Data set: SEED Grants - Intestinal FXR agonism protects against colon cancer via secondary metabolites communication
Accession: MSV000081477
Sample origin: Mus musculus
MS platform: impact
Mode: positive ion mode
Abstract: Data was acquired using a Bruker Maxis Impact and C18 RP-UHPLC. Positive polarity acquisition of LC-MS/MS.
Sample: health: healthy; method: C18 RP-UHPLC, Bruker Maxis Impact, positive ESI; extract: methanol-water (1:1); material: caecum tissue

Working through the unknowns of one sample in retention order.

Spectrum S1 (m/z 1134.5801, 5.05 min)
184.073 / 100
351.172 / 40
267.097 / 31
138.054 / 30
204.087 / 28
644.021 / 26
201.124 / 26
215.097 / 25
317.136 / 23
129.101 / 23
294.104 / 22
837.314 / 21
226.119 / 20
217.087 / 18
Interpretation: Fragments with one fitting formula: 138.054 C7H8NO2+.

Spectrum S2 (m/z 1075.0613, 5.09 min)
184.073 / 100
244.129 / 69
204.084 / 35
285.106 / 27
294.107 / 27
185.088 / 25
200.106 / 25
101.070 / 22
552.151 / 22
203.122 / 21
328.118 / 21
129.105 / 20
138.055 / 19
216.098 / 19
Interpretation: Fragments with one fitting formula: 138.055 C7H8NO2+, 101.070 C4H9N2O+.

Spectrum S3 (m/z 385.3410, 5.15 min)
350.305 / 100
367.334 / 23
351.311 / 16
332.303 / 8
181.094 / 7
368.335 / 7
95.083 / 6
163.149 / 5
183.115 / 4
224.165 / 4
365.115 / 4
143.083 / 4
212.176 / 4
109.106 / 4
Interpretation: The ion is C22H45N2O3+. This scan alone may not settle the call.

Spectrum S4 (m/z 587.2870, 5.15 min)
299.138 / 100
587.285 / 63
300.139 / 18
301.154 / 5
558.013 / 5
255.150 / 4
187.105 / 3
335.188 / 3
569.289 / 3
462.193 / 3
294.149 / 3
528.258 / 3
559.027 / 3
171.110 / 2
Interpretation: Tentative composition C33H39N4O6+.

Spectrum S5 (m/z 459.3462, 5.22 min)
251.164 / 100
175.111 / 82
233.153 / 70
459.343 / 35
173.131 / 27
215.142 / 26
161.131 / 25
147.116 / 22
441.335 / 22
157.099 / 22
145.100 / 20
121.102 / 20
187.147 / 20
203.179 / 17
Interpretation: Tentative composition C29H47O4+. This scan alone may not settle the call.

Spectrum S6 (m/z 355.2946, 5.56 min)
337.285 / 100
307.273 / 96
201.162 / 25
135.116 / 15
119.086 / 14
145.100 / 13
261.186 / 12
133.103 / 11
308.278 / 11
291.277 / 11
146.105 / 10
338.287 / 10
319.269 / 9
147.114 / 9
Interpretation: Main product ions: 337.285 C20H37N2O2+, 307.273 C19H35N2O+. Tentative composition C20H39N2O3+.

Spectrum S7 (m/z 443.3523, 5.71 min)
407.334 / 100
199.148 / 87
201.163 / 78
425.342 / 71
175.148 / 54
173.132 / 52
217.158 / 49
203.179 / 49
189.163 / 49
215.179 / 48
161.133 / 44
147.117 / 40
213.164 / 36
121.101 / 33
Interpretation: Peaks explained: 201.163 C15H21+, 199.148 C15H19+. Ion C29H47O3+, likely [M+H]+ of C29H46O3; structure open.

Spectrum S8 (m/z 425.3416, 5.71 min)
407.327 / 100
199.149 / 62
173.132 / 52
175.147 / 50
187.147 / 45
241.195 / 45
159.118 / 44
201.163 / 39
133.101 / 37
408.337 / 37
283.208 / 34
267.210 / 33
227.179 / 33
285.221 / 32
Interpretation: Tentative composition C29H45O2+.
